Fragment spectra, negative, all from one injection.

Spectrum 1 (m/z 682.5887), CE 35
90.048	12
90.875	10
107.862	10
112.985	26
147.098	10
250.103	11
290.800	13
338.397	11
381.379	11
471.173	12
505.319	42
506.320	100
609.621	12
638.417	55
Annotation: Best ion formula, uncertain: C42H81ClNO3-. Another ion of the same compound would help confirm this. Some main peaks are unassigned, so the spectrum may be mixed. RT 10.0 min.

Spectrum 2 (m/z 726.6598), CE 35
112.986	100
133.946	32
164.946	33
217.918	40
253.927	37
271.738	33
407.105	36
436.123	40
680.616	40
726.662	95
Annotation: Best ion formula, uncertain: C44H88NO6-. Another ion of the same compound would help confirm this. Some main peaks are unassigned, so the spectrum may be mixed. The spectrum may be mixed. RT 10.0 min.

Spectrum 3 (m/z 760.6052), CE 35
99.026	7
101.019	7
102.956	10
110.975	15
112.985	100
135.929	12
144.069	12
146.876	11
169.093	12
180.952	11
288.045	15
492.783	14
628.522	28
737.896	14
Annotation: Best ion formula, uncertain: C44H83NNaO7-. Another ion of the same compound would help confirm this. (p = 0.72). RT 10.0 min.
Assigned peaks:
- 628.522 = C38H71NNaO4-
- 112.985 = C2H2NaO4-

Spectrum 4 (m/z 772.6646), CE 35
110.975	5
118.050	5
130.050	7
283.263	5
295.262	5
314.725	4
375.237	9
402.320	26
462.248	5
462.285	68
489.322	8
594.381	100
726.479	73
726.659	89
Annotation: Best ion formula, uncertain: C45H90NO8-. This scan alone may not settle the call. Some main peaks are unassigned, so the spectrum may be mixed. RT 10.0 min.

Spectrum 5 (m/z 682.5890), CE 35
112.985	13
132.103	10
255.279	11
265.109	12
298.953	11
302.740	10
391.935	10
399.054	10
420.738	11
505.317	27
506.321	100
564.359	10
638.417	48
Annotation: Best ion formula, uncertain: C42H81ClNO3-. Another ion of the same compound would help confirm this. Some main peaks are unassigned, so the spectrum may be mixed. RT 10.0 min.

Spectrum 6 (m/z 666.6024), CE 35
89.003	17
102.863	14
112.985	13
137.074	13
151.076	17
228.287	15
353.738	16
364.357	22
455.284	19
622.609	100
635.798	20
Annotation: The ion is C41H80NO5-. Likely class: Sphingolipids. This scan alone may not settle the call. (p = 0.98). RT 10.1 min.
Assigned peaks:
- 622.609 = C40H80NO3-
- 364.357 = C24H46NO-
- 151.076 = C9H11O2-

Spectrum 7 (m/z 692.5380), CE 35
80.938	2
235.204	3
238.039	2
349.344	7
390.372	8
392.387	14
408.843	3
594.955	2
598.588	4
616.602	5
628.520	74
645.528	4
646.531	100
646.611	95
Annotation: Reads as inorganic or metal-containing ion. This scan alone may not settle the call. (p = 0.78) The spectrum may be mixed. RT 10.1 min.

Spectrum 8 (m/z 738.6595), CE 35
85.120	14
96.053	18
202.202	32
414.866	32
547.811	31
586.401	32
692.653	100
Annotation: Best ion formula, uncertain: C45H88NO6-. Some main peaks are unassigned, so the spectrum may be mixed. RT 10.1 min.

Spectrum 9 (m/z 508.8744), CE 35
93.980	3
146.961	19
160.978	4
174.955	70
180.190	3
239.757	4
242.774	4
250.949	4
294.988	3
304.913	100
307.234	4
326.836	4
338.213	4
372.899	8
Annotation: Reads as inorganic or metal-containing ion. (p = 0.80) The spectrum may be mixed. RT 10.1 min.

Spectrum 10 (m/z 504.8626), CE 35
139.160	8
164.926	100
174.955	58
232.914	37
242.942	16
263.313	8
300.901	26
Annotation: Reads as inorganic or metal-containing ion. (p = 0.80). RT 10.1 min.

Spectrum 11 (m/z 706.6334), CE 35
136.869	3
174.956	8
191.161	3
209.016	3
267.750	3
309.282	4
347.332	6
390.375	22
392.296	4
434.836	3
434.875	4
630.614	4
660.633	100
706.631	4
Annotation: Tentatively the lipid Cer 43:2;O2 (C43H83NO3, [M+HCOO]-). (p = 0.65). RT 10.1 min.
Assigned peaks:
- 706.631 = C44H84NO5- (precursor)
- 660.633 = C43H82NO3-
- 390.375 = C26H48NO-
- 347.332 = C24H43O-

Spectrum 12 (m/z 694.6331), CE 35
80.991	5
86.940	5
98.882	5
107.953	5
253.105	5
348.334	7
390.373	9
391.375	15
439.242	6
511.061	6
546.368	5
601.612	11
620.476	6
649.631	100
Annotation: The ion is C43H84NO5-. Likely class: Sphingolipids. This scan alone may not settle the call. (p = 0.98). RT 10.1 min.
Assigned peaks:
- 390.373 = C26H48NO-

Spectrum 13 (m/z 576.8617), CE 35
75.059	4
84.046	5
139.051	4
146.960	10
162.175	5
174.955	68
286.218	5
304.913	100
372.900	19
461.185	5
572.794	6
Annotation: Reads as inorganic or metal-containing ion. (p = 0.80). RT 10.1 min.

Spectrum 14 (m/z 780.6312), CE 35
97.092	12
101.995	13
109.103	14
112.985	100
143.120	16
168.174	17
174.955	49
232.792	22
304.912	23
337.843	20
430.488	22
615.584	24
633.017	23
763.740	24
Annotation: The ion is C44H87NNaO8-. Another ion of the same compound would help confirm this. Some main peaks are unassigned, so the spectrum may be mixed. RT 10.1 min.

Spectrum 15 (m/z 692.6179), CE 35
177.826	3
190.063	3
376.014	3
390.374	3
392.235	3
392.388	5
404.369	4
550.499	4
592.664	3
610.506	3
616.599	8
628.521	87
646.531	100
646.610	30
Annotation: The ion is C43H82NO5-. Some main peaks are unassigned, so the spectrum may be mixed. RT 10.1 min.

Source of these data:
Organism or sample type: Homo sapiens
Acquired on: Obitrap ID-X Tribrid
Method: HILIC, negative ESI, metabolomics
Decomposition stage: Skeletonised
Material: tibial bone
Clinical group: deceased body donor
Time: 790 days post-mortem
Project: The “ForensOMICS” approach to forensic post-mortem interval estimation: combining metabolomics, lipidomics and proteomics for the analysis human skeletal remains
